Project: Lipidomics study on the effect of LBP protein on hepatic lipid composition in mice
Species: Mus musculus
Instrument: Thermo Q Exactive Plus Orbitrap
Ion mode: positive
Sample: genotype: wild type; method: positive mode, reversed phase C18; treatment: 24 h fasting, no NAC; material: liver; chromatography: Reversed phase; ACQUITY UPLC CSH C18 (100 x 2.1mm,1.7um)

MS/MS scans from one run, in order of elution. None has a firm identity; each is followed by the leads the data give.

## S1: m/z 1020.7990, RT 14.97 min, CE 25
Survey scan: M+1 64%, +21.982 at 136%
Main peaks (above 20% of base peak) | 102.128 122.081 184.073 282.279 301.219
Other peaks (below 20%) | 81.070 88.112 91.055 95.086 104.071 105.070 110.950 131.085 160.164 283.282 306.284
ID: Fragments with one fitting formula: 122.081 C4H12NO3+, 104.071 C4H10NO2+, 102.128 C6H16N+, 88.112 C5H14N+, 81.070 C6H9+.

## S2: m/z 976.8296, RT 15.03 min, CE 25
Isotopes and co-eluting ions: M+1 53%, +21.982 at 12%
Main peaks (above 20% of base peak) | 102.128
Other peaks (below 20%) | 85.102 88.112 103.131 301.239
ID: Tentative composition C63H110NO6+.

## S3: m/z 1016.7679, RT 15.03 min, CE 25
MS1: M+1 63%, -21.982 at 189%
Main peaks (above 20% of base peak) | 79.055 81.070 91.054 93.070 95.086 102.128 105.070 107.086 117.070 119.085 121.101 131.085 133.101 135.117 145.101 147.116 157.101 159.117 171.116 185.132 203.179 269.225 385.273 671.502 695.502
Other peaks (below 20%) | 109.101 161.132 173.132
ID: Tentative composition C65H103NNaO6+. This ion alone may not settle the call.

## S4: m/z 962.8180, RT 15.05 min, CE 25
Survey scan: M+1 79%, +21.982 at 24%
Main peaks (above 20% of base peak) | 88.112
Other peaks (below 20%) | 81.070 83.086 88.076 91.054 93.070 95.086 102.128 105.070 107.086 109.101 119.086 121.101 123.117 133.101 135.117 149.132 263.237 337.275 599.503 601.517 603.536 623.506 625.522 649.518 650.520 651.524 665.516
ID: Fragments with one fitting formula: 102.128 C6H16N+, 95.086 C7H11+, 88.112 C5H14N+, 81.070 C6H9+.

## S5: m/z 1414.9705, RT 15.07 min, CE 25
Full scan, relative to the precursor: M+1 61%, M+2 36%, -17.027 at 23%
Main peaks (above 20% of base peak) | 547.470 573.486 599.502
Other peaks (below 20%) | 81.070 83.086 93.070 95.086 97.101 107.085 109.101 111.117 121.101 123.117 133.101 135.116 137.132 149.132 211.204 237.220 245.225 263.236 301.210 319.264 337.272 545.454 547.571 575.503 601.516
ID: Tentative composition C77H142NO17P2+. Much of the strong signal is not assigned to this ion.

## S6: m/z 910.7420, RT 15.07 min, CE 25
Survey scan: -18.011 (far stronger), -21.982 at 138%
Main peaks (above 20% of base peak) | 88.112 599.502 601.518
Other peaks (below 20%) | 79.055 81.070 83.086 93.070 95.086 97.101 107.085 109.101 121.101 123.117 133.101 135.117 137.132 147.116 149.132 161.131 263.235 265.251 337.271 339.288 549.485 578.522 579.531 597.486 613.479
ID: Tentative composition C57H100NO7+.

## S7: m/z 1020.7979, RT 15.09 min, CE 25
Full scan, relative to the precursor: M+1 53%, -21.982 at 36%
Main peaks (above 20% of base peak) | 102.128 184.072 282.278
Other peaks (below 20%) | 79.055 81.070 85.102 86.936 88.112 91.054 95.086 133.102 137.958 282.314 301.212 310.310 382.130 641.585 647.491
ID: Tentative composition C67H106NO6+. A better scan would help confirm this.

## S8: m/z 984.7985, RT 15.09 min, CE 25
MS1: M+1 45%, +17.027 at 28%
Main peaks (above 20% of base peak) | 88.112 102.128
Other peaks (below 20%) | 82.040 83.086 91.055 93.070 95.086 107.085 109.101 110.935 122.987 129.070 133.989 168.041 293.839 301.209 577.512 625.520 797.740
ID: Fragments: 109.101 C8H13+, 95.086 C7H11+, 93.070 C7H9+, 83.086 C6H11+. Tentative composition C64H106NO6+.

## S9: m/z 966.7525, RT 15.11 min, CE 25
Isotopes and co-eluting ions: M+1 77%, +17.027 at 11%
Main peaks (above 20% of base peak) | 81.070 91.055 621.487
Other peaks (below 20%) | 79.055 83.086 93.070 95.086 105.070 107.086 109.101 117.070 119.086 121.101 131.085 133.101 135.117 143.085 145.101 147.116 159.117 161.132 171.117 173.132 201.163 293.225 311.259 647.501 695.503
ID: Tentative composition C61H101NNaO6+. This ion alone may not settle the call.

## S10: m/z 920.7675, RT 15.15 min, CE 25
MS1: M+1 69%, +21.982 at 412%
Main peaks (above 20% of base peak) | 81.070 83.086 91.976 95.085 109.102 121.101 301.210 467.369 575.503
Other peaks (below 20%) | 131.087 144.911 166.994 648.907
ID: Tentative composition C59H102NO6+.

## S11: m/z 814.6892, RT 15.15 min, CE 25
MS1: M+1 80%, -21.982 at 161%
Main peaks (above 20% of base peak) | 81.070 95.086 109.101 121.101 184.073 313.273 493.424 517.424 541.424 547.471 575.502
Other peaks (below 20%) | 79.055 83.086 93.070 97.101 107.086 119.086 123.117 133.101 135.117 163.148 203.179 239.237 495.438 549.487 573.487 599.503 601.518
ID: Fragments with one fitting formula: 121.101 C9H13+, 109.101 C8H13+, 95.086 C7H11+, 93.070 C7H9+, 81.070 C6H9+.

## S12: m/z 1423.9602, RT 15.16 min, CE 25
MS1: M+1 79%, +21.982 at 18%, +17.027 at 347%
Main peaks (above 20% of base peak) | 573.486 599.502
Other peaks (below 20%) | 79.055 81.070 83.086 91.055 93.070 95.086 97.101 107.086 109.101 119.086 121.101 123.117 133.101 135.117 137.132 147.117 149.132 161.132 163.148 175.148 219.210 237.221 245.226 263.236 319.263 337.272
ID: Ion formula C79H141O17P2+; adduct and structure open. Much of the strong signal is not assigned to this ion.

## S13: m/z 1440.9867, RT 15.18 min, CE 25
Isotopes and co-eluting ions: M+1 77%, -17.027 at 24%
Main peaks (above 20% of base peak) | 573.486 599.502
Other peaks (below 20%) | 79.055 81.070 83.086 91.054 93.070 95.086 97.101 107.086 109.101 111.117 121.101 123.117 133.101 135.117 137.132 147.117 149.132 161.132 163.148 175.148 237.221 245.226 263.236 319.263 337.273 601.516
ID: Tentative composition C79H144NO17P2+. Much of the strong signal is not assigned to this ion.

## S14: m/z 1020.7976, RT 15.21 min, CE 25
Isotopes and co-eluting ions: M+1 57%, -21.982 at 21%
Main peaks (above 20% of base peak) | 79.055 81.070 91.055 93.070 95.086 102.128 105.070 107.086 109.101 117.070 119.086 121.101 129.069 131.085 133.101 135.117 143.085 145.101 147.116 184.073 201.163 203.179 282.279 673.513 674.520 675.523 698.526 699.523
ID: Tentative composition C67H106NO6+.

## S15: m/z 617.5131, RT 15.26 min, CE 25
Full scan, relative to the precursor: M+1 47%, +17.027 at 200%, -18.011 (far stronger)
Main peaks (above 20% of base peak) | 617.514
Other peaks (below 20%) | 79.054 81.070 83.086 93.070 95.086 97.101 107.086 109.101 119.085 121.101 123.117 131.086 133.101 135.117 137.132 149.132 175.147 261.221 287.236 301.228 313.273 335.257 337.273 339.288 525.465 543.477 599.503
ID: Tentative composition C39H69O5+.

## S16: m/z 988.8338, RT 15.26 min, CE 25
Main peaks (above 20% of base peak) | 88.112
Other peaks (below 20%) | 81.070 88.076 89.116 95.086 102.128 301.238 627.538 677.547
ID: Fragments with one fitting formula: 102.128 C6H16N+, 88.112 C5H14N+.

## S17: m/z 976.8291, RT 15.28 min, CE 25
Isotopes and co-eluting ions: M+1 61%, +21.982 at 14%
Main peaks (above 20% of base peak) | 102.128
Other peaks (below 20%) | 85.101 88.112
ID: Tentative composition C63H110NO6+.

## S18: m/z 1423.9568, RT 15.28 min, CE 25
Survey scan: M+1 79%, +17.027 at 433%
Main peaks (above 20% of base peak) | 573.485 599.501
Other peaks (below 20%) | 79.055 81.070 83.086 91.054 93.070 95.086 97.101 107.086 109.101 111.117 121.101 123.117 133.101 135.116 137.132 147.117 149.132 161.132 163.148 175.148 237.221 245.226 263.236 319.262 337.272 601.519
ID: Ion formula C79H141O17P2+; adduct and structure open. Much of the strong signal is not assigned to this ion.

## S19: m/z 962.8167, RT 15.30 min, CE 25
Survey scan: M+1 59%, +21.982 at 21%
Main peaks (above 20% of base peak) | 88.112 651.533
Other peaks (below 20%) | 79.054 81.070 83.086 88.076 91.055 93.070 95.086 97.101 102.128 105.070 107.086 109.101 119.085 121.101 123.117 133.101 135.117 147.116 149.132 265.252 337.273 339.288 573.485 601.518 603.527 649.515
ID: Tentative composition C62H108NO6+. A better scan would help confirm this.
